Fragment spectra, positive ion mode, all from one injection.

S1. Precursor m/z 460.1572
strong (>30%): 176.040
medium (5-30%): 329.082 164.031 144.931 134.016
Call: No confident formula. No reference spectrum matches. Retention time: 5.7 min.

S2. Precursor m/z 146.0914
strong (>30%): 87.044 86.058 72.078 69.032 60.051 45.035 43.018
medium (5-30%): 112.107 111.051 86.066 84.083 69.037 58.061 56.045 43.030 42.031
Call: Composition C5H12N3O2+; not identified further. This scan alone may not settle the call. Some main peaks are unassigned, so the spectrum may be mixed. Retention time: 5.7 min.

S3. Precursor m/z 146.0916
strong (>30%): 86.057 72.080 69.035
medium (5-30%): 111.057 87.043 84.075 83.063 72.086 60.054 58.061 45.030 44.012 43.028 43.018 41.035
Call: Likely formula C5H11N3O2 ([M+H]+, ion C5H12N3O2+). Retention time: 5.7 min.
Structure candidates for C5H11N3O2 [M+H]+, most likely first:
4-guanidinobutanoic acid, NC(N)=NCCCC(=O)O: 0.32
4-(hydrazinylmethylideneamino)butanoic acid, NN=CNCCCC(=O)O: 0.06
something else: 0.62
Assigned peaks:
43.018 C2H3O+
44.012 CH2NO+
69.035 C4H5O+ (CH7N3O lost)
72.080 C4H10N+ (CH2N2O2 lost)

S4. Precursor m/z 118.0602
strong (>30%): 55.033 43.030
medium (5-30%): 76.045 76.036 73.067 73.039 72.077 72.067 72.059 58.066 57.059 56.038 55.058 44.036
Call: Likely formula C3H7N3O2 ([M+H]+, ion C3H8N3O2+). Retention time: 5.7 min.

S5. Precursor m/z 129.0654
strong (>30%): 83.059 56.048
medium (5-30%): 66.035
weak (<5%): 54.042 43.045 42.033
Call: Tentatively 2-Amino-4-cyanobutanoic acid, N#CCCC(N)C(=O)O (C5H8N2O2, [M+H]+). Class: Carboxylic acids and derivatives. Retention time: 5.7 min.
Structure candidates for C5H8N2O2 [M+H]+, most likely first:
2-Amino-4-cyanobutanoic acid, N#CCCC(N)C(=O)O: 0.68
1,2,3,4-tetrahydropyridazine-3-carboxylic acid, O=C(O)C1CC=CNN1: 0.07
1,2,3,6-tetrahydropyrazine-2-carboxylic acid, O=C(O)C1CN=CCN1: 0.07
something else: 0.18
Assigned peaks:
66.035 C4H4N+ (CH5NO2 lost)
83.059 C4H7N2+ (CH2O2 lost)

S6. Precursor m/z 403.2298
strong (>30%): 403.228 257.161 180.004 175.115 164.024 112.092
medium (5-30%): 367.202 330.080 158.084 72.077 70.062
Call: Tentative composition C16H31N6O6+. The call may need more than this one scan. Retention time: 5.7 min.
Assigned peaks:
257.161 C11H21N4O3+
403.228 precursor

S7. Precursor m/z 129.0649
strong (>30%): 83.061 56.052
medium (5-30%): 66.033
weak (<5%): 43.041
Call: Tentatively 2-Amino-4-cyanobutanoic acid, N#CCCC(N)C(=O)O (C5H8N2O2, [M+H]+). Class: Carboxylic acids and derivatives. Retention time: 5.7 min.
Structure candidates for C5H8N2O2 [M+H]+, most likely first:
2-Amino-4-cyanobutanoic acid, N#CCCC(N)C(=O)O: 0.68
1,2,3,4-tetrahydropyridazine-3-carboxylic acid, O=C(O)C1CC=CNN1: 0.07
1,2,3,6-tetrahydropyrazine-2-carboxylic acid, O=C(O)C1CN=CCN1: 0.07
something else: 0.18
Assigned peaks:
66.033 C4H4N+ (CH5NO2 lost)
83.061 C4H7N2+ (CH2O2 lost)

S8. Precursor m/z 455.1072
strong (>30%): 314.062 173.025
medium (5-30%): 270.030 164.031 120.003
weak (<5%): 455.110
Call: Candidate ion formulas, none certain: C14H23N4O11S+ 0.12. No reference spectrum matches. Retention time: 5.7 min.

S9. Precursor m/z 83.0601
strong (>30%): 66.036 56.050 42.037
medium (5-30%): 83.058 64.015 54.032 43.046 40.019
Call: Composition C4H7N2+; not identified further. May be an in-source fragment. Some main peaks are unassigned, so the spectrum may be mixed. Retention time: 5.8 min.

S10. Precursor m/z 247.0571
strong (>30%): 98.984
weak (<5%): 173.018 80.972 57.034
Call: [M+H]+ of C6H15O8P, probably glycero-3-phospho-(1'-glycerol), O=P(O)(OCC(O)CO)OCC(O)CO. Retention time: 5.8 min.
Structure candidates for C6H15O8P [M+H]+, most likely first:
glycero-3-phospho-(1'-glycerol), O=P(O)(OCC(O)CO)OCC(O)CO: 0.71
O=P(O)(OCC(O)CO)OC(CO)CO: 0.04
something else: 0.25
Assigned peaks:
98.984 H4O4P+

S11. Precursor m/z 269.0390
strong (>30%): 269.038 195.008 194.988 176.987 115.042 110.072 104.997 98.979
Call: Composition C6H15NaO8P+; not identified further. Another ion of the same compound would help confirm this. Some main peaks are unassigned, so the spectrum may be mixed. Retention time: 5.8 min.

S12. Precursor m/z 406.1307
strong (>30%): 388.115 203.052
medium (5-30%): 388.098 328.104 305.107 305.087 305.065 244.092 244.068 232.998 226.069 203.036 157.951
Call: Mass differences fit C6H12O6 to 226.069, C8H13NO5 to 203.052. No confident formula. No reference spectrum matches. Retention time: 5.8 min.

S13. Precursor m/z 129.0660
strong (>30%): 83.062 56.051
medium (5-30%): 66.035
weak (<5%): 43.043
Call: Composition C5H9N2O2+; not identified further. This scan alone may not settle the call. Retention time: 5.8 min.

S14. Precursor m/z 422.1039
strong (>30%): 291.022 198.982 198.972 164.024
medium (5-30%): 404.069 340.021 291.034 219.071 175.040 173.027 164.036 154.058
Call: [M+K]+ of C14H25NO11; a weak lead is Glycan Lacto-N-biose, CC(=O)NC1C(O)OC(CO)C(O)C1OC1OC(CO)C(O)C(O)C1O or something close to it. Another ion of the same compound would help confirm this. Retention time: 5.8 min.
Assigned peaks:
175.040 C10H7O3+
198.972 C3H3O10+

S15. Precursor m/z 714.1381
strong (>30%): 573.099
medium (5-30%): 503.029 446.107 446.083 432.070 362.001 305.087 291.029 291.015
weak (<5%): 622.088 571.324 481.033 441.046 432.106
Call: Candidate ion formulas, none certain: C36H29NO13P+ 0.21. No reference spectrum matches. Retention time: 5.8 min.

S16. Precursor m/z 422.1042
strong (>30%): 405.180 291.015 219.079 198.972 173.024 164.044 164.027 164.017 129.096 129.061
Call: Composition C14H25KNO11+; not identified further. Another ion of the same compound would help confirm this. Retention time: 5.8 min.

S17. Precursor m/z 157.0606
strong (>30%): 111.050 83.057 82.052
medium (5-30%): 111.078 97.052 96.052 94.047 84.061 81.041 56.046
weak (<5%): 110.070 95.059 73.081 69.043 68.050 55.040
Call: Composition C6H9N2O3+; not identified further. This scan alone may not settle the call. Retention time: 5.8 min.

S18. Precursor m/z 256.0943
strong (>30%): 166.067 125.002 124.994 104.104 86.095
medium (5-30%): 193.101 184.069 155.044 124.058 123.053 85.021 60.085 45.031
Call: Tentative composition C8H19NO6P+. This scan alone may not settle the call. Some main peaks are unassigned, so the spectrum may be mixed. Retention time: 5.8 min.

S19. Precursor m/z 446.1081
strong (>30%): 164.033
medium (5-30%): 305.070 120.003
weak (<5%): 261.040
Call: Candidate ion formulas, none certain: C18H24NO10S+ 0.24. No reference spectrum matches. Retention time: 5.8 min.

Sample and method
Species: Homo sapiens
Acquired on: ABI Sciex 6600 TripleTOF
Strain: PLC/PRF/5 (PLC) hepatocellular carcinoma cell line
Genotype: circLARP2 knockout
Material: Cultured cells
This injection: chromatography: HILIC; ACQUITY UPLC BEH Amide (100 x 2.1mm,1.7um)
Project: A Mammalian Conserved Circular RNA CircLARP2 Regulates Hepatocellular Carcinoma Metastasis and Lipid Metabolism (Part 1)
